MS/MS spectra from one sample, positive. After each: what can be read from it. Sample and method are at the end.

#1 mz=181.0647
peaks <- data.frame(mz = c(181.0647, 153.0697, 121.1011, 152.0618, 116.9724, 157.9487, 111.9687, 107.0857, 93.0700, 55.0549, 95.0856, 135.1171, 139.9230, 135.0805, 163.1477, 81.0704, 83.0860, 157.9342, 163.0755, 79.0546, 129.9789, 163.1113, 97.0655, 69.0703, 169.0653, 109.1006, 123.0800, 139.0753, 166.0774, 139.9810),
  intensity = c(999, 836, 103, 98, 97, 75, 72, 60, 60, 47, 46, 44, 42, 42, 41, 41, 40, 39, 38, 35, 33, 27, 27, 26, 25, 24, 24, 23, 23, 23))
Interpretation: Ion formula C13H9O+; adduct and structure open. A better scan would help confirm this. Elutes at 484 s.
Ranked candidates: Fluorenone, O=C1c2ccccc2-c2ccccc21 as [M+H]+: 22%; 2-phenylbenzoic acid, O=C(O)c1ccccc1-c1ccccc1 as [M+H-H2O]+: 3%; none of these: 75%
Peak formulas, by exact mass: 152.0618: C12H8+•; 153.0697: C12H9+ (loss of CO); 181.0647: C13H9O+ (precursor)

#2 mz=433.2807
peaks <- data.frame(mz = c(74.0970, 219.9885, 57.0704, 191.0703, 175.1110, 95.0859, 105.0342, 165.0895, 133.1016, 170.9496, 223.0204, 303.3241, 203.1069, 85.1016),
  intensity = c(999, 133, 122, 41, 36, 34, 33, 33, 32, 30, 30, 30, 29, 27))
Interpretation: Ranked ion formulas (unconfirmed): C23H37N4O4+, score 0.61. The first would be C23H36N4O4 as [M+H]+. Under C23H37N4O4+: peaks explained: 191.0703 C11H11O3+, 74.0970 C4H12N+, 57.0704 C4H9+. Elutes at 484 s.

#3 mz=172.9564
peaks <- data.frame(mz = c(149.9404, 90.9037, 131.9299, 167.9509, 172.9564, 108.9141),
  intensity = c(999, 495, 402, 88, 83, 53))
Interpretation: Reads as inorganic or metal-containing ion. Elutes at 492 s.

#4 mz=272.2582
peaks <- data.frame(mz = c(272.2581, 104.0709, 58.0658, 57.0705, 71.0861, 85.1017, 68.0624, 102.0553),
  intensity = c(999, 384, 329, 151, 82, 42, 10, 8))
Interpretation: Likely 2-(Dodecyldimethylammonio)acetate, CCCCCCCCCCCC[N+](C)(C)CC(=O)[O-] or a close isomer (C16H33NO2, [M+H]+). Likely class: Carboxylic acids and derivatives. Elutes at 485 s.
Ranked candidates for C16H33NO2 [M+H]+: 2-(Dodecyldimethylammonio)acetate, CCCCCCCCCCCC[N+](C)(C)CC(=O)[O-]: 82%; none of these: 18%
Peak formulas, by exact mass: 57.0705: C4H9+; 58.0658: C3H8N+; 71.0861: C5H11+; 85.1017: C6H13+; 104.0709: C4H10NO2+; 272.2581: C16H34NO2+ (precursor)

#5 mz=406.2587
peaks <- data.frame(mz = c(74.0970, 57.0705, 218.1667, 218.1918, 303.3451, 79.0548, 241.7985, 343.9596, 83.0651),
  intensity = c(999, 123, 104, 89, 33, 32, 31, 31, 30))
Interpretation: Best ion formula, uncertain: C23H36NO5+. A better scan would help confirm this. Elutes at 484 s.
Peak formulas, by exact mass: 57.0705: C4H9+; 74.0970: C4H12N+; 218.1667: C15H22O+•

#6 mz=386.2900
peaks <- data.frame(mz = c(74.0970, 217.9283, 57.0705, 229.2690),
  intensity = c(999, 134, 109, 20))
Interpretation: Best ion formula, uncertain: C21H40NO5+. Elutes at 484 s.
Peak formulas, by exact mass: 57.0705: C4H9+; 74.0970: C4H12N+

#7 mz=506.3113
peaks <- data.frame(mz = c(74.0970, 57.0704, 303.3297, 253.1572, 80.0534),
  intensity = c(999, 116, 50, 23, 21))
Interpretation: Ranked ion formulas (unconfirmed): C28H44NO7+, score 0.64. Under C28H44NO7+: assigned ions: 74.0970 C4H12N+, 57.0704 C4H9+. Elutes at 483 s.

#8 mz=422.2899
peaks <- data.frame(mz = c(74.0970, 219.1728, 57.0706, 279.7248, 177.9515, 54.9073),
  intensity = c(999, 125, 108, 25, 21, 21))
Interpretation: Best ion formula, uncertain: C24H40NO5+. Elutes at 486 s.
Peak formulas, by exact mass: 57.0706: C4H9+; 74.0970: C4H12N+

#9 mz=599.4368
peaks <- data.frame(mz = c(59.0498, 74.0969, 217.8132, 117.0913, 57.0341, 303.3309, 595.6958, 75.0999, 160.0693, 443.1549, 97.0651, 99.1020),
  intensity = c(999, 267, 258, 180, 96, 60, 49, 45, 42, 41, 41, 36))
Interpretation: Tentatively PPG (10), CC(O)COC(C)COC(C)COC(C)COC(C)COC(C)COC(C)COC(C)COC(C)COC(C)CO or a related isomer (C30H62O11, [M+H]+). Another ion of the same compound would help confirm this. Elutes at 495 s.
Peak formulas, by exact mass: 57.0341: C3H5O+; 59.0498: C3H7O+; 97.0651: C6H9O+; 117.0913: C6H13O2+

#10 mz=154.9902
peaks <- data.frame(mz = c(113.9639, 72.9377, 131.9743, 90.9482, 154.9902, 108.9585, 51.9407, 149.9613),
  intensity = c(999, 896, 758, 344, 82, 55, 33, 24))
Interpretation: Reads as inorganic or metal-containing ion. Elutes at 489 s.

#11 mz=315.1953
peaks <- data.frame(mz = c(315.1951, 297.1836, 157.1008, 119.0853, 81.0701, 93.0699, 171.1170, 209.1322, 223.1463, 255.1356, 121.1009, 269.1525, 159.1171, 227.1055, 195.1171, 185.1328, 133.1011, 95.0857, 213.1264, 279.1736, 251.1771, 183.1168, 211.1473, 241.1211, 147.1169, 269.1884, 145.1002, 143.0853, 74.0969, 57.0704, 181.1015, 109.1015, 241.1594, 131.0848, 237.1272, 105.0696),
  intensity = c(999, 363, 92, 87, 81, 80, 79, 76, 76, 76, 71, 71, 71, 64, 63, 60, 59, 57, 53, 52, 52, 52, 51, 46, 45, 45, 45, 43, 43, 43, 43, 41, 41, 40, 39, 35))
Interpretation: Ion formula C20H27O3+; adduct and structure open. Elutes at 486 s.
Peak formulas, by exact mass: 57.0704: C4H9+; 81.0701: C6H9+; 93.0699: C7H9+; 95.0857: C7H11+; 105.0696: C8H9+; 109.1015: C8H13+; 119.0853: C9H11+; 121.1009: C9H13+; 133.1011: C10H13+; 143.0853: C11H11+; 147.1169: C11H15+; 157.1008: C12H13+; 159.1171: C12H15+; 171.1170: C13H15+; 181.1015: C14H13+; 183.1168: C14H15+; 185.1328: C14H17+; 195.1171: C15H15+; 209.1322: C16H17+; 237.1272: C17H17O+ (loss of C3H10O2); 241.1594: C17H21O+ (loss of C3H6O2); 315.1951: C20H27O3+ (precursor)

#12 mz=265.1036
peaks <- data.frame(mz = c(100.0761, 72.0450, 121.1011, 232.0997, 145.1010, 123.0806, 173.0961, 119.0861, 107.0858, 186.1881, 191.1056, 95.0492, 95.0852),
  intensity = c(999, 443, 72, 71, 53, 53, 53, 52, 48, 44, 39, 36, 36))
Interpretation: Ranked ion formulas (unconfirmed): C9H17N2O7+, score 0.19; C10H21N2O2S2+, score 0.11. Low-mass fragments fit 123.0806 C8H11O+, 121.1011 C9H13+, 119.0861 C9H11+, 100.0761 C5H10NO+, 72.0450 C3H6NO+. Elutes at 482 s.

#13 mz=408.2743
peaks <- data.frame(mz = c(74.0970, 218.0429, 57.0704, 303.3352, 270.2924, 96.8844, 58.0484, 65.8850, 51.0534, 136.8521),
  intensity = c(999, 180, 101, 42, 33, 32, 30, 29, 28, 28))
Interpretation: Best ion formula, uncertain: C23H38NO5+. A better scan would help confirm this. Elutes at 489 s.
Peak formulas, by exact mass: 57.0704: C4H9+; 74.0970: C4H12N+

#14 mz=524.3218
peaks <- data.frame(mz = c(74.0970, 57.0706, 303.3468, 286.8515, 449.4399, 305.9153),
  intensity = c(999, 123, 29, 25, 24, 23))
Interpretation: Ranked ion formulas (unconfirmed): C28H46NO8+, score 0.33. Low-mass fragments fit 74.0970 C4H12N+. Elutes at 483 s.

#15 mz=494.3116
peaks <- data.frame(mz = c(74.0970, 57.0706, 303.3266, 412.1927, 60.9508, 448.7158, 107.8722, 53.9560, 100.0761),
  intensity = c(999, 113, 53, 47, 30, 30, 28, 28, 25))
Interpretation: Best ion formula, uncertain: C27H44NO7+. Another ion of the same compound would help confirm this. Elutes at 494 s.
Peak formulas, by exact mass: 57.0706: C4H9+; 74.0970: C4H12N+

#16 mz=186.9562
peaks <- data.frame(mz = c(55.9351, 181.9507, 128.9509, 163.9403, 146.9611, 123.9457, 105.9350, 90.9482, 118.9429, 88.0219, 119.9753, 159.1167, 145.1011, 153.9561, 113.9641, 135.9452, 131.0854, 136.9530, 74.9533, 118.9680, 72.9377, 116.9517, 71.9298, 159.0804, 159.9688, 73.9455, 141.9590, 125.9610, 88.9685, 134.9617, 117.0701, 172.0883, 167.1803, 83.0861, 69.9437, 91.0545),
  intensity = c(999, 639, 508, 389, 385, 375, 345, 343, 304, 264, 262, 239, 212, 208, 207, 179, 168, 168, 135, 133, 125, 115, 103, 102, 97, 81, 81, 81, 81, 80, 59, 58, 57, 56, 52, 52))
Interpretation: Reads as inorganic or metal-containing ion. Elutes at 487 s.

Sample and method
Source given for the study: environmental samples
MS platform: Q Exactive
Material: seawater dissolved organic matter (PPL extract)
Setting: shipboard incubation experiment
Method: LC-MS/MS positive mode, Q Exactive
Data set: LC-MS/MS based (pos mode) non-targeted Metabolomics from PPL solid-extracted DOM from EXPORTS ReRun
